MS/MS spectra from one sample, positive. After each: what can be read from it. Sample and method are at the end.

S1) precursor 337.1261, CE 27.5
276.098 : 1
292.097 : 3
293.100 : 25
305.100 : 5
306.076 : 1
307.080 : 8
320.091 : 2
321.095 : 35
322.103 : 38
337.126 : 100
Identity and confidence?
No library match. Candidate ion formulas, none certain: C15H22NaO7+, score 0.36; C21H21O2S+, score 0.32. Precursor loses CH4O to 305.100.

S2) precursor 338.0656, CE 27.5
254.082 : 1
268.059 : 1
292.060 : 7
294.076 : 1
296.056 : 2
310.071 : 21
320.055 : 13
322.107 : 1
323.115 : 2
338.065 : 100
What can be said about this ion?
Likely formula C18H11NO6 ([M+H]+, ion C18H12NO6+). Confidence 0.86.
Peaks: 254.082: C15H12NO3+ (loss of C3O3); 292.060: C17H10NO4+ (loss of CH2O2); 296.056: C16H10NO5+ (loss of C2H2O); 310.071: C17H12NO5+ (loss of CO); 320.055: C18H10NO5+ (loss of H2O); 338.065: C18H12NO6+ precursor

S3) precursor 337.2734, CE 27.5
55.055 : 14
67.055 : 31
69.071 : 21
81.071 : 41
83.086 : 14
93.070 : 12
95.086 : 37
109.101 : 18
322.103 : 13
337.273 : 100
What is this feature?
A weak lead: MG 18:2, C21H38O4, [M+H-H2O]+. Confidence 0.70.
Peaks: 55.055: C4H7+; 67.055: C5H7+; 69.071: C5H9+; 81.071: C6H9+; 83.086: C6H11+; 93.070: C7H9+; 95.086: C7H11+; 109.101: C8H13+; 337.273: C21H37O3+ precursor

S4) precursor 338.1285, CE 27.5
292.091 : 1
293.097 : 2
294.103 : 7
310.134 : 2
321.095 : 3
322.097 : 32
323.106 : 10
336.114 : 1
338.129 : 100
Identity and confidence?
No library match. Candidate ion formulas, none certain: C22H16N3O+, score 0.89. The first would be C22H15N3O as [M+H]+. Under C22H16N3O+: peaks explained: 322.097 C21H12N3O+, 310.134 C21H16N3+, 294.103 C20H12N3+.

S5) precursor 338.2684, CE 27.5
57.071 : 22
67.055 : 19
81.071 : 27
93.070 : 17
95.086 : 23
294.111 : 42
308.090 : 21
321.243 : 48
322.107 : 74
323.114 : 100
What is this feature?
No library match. No confident formula. Precursor loses NH3 to 321.243. Fragments with one fitting formula: 95.086 C7H11+, 93.070 C7H9+, 67.055 C5H7+.

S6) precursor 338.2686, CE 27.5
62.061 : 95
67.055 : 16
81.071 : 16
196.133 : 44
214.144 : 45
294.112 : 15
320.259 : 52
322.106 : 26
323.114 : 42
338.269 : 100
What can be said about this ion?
A weak lead: NAE 18:3;O, C20H35NO3, [M+H]+. Confidence 0.67.
Peaks: 62.061: C2H8NO+; 67.055: C5H7+; 81.071: C6H9+; 196.133: C11H18NO2+; 214.144: C11H20NO3+; 320.259: C20H34NO2+ (loss of H2O); 338.269: C20H36NO3+ precursor

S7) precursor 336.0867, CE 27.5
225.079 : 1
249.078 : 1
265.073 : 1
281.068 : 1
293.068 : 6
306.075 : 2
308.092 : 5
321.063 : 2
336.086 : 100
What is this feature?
Likely formula C19H13NO5 ([M+H]+, ion C19H14NO5+). Confidence 0.73.
Peaks: 225.079: C14H11NO2+•; 249.078: C16H11NO2+•; 265.073: C16H11NO3+•; 293.068: C17H11NO4+•; 306.075: C18H12NO4+ (loss of CH2O); 308.092: C18H14NO4+ (loss of CO); 321.063: C18H11NO5+•; 336.086: C19H14NO5+ precursor

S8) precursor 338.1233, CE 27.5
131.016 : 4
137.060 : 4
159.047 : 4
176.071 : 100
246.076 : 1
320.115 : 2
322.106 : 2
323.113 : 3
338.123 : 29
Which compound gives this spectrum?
Ion formula probably C16H20NO7+. Confidence 0.77.
Structure candidates for C16H19NO7 [M+H]+, most likely first: COc1ccc2nccc(OC3OC(CO)C(O)C(O)C3O)c2c1, p=19%; CC(=O)c1cn(OC2OC(CO)C(O)C(O)C2O)c2ccccc12, p=6%; COc1ccc2c(OC3OC(CO)C(O)C(O)C3O)ccnc2c1, p=3%; other, p=72%
Peaks: 176.071: C10H10NO2+; 338.123: C16H20NO7+ precursor

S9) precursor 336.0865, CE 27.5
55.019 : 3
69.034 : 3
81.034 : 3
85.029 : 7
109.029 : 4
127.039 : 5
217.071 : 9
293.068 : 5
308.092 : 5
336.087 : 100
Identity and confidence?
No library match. No confident formula. Precursor loses CO to 308.092. Fragments with one fitting formula: 127.039 C6H7O3+, 109.029 C6H5O2+, 85.029 C4H5O2+.

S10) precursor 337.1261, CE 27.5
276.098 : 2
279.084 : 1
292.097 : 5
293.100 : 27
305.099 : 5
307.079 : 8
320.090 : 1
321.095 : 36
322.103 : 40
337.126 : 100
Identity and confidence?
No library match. Candidate ion formulas, none certain: C15H22NaO7+, score 0.39; C21H21O2S+, score 0.35. Precursor loses CH4O to 305.099.

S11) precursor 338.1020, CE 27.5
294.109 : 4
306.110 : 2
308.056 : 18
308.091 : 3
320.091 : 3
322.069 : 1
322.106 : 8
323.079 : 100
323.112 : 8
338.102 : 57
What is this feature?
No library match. Candidate ion formulas, none certain: C11H20N3O7S+, score 0.28.

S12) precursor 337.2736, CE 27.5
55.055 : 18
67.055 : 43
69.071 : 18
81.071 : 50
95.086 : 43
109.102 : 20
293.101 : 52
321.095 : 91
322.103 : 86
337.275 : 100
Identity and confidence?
The ion is C21H37O3+.

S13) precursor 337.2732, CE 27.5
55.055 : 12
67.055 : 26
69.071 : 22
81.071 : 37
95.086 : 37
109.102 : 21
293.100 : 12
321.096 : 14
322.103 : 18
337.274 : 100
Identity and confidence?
A weak lead: MG 18:2, C21H38O4, [M+H-H2O]+. Confidence 0.68.
Peaks: 55.055: C4H7+; 67.055: C5H7+; 69.071: C5H9+; 81.071: C6H9+; 95.086: C7H11+; 109.102: C8H13+; 337.274: C21H37O3+ precursor

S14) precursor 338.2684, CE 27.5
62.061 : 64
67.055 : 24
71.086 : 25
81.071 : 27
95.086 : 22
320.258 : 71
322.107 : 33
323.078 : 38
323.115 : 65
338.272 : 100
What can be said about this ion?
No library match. No confident formula. Precursor loses H2O to 320.258. Fragments with one fitting formula: 95.086 C7H11+, 81.071 C6H9+.

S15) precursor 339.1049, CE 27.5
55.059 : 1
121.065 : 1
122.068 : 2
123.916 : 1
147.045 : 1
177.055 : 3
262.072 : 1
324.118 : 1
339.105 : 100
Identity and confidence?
Likely formula C14H20O8 ([M+Na]+, ion C14H20NaO8+).

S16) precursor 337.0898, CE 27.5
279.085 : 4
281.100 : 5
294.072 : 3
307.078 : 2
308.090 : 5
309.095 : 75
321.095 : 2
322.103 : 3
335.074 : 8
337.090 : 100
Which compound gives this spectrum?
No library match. Candidate ion formulas, none certain: C14H18NaO8+, score 0.56. The first would be C14H18O8 as [M+Na]+. Under C14H18NaO8+: assigned ions: 309.095 C13H18NaO7+, 281.100 C12H18NaO6+, 279.085 C12H16NaO6+. Precursor loses CO to 309.095.

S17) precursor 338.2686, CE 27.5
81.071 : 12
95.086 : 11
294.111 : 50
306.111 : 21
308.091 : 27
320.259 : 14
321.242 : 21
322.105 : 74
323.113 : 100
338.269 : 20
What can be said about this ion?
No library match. No confident formula. Precursor loses NH3 to 321.242, H2O to 320.259. Fragments with one fitting formula: 95.086 C7H11+, 81.071 C6H9+.

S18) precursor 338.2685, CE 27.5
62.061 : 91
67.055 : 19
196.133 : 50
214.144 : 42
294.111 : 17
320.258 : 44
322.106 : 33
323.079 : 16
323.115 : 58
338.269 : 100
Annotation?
A weak lead: NAE 18:3;O, C20H35NO3, [M+H]+. Confidence 0.66.
Peaks: 62.061: C2H8NO+; 67.055: C5H7+; 196.133: C11H18NO2+; 214.144: C11H20NO3+; 320.258: C20H34NO2+ (loss of H2O); 338.269: C20H36NO3+ precursor

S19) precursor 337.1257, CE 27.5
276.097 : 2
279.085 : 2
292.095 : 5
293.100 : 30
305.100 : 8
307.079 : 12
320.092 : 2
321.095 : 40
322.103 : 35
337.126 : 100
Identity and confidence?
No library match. Candidate ion formulas, none certain: C21H21O2S+, score 0.56; C15H22NaO7+, score 0.39. Under C21H21O2S+: main product ions: 321.095 C20H17O2S+, 307.079 C19H15O2S+, 305.100 C20H17OS+, 293.100 C19H17OS+, 279.085 C18H15OS+. Precursor loses CH4O to 305.100.

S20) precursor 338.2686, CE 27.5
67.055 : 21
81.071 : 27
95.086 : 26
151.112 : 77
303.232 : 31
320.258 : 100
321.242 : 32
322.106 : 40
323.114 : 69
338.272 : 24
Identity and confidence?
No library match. No confident formula. Precursor loses NH3 to 321.242, H2O to 320.258, H2O + NH3 to 303.232. Fragments with one fitting formula: 151.112 C10H15O+, 95.086 C7H11+, 81.071 C6H9+.

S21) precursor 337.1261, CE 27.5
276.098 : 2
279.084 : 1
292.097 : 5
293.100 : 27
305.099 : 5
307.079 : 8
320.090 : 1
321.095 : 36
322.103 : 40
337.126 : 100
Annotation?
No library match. Candidate ion formulas, none certain: C15H22NaO7+, score 0.39; C21H21O2S+, score 0.35. Precursor loses CH4O to 305.099.

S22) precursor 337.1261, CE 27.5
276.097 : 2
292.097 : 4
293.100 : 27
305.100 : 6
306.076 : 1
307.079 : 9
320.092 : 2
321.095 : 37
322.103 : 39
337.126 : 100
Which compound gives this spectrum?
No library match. Candidate ion formulas, none certain: C15H22NaO7+, score 0.38; C21H21O2S+, score 0.32. Precursor loses CH4O to 305.100.

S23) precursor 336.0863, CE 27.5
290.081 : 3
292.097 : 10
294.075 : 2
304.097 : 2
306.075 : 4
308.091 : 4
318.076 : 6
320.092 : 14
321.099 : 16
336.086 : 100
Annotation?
The ion is C19H14NO5+.

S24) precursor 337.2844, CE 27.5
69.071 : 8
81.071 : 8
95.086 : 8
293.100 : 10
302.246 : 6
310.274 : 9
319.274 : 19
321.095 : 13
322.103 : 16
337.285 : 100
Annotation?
Ion formula probably C20H37N2O2+. Confidence 0.65.
Peaks: 69.071: C5H9+; 81.071: C6H9+; 95.086: C7H11+; 310.274: C19H36NO2+ (loss of HCN); 319.274: C20H35N2O+ (loss of H2O); 337.285: C20H37N2O2+ precursor

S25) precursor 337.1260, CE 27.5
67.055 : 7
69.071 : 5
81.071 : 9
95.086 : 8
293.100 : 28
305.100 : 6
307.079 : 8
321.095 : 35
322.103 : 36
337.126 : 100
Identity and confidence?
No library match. Candidate ion formulas, none certain: C21H21O2S+, score 0.27; C15H22NaO7+, score 0.21. Precursor loses CH4O to 305.100. Fragments with one fitting formula: 95.086 C7H11+.

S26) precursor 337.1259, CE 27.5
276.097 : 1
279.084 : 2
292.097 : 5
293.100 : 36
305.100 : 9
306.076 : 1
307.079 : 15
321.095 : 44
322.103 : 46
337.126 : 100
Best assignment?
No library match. Candidate ion formulas, none certain: C21H21O2S+, score 0.55; C15H22NaO7+, score 0.42. Under C21H21O2S+: assigned ions: 321.095 C20H17O2S+, 307.079 C19H15O2S+, 305.100 C20H17OS+, 293.100 C19H17OS+, 279.084 C18H15OS+. Precursor loses CH4O to 305.100.

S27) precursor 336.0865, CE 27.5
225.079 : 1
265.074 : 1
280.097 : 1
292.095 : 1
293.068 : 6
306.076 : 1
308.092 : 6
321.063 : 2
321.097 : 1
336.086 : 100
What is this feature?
Likely formula C19H13NO5 ([M+H]+, ion C19H14NO5+). Confidence 0.73.
Peaks: 265.074: C16H11NO3+•; 280.097: C17H14NO3+ (loss of C2O2); 293.068: C17H11NO4+•; 306.076: C18H12NO4+ (loss of CH2O); 308.092: C18H14NO4+ (loss of CO); 321.063: C18H11NO5+•; 336.086: C19H14NO5+ precursor

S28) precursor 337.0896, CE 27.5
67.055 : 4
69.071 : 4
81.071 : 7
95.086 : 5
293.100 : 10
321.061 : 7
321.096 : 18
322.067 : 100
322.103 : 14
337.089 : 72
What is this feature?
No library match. Candidate ion formulas, none certain: C14H18NaO8+, score 0.61; C9H22O11P+, score 0.14. The first would be C14H18O8 as [M+Na]+. Under C14H18NaO8+: fragment formulas: 293.100 C13H18NaO6+, 95.086 C7H11+, 81.071 C6H9+. Precursor loses CO2 to 293.100.

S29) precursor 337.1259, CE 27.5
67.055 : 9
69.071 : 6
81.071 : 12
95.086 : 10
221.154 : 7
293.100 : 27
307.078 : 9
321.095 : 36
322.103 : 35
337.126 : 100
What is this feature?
Ion formula probably C15H22NaO7+. This spectrum alone may not be enough to confirm it. Confidence 0.70.
Structure candidates for C15H22O7 [M+Na]+, most likely first: COc1cc(C=CCO)cc(OC)c1OC(CO)C(O)CO (in silico), p=11%; other, p=89%
Peaks: 67.055: C5H7+; 69.071: C5H9+; 81.071: C6H9+; 95.086: C7H11+; 293.100: C13H18NaO6+ (loss of C2H4O); 321.095: C14H18NaO7+ (loss of CH4); 322.103: C14H19NaO7+•; 337.126: C15H22NaO7+ precursor

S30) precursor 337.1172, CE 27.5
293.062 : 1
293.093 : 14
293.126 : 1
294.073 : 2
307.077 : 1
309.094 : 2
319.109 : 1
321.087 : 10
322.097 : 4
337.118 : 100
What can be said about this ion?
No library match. Candidate ion formulas, none certain: C19H17N2O4+, score 0.21.

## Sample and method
Study organism: Coptis chinensis
Mass spectrometer: Q Exactive
Project: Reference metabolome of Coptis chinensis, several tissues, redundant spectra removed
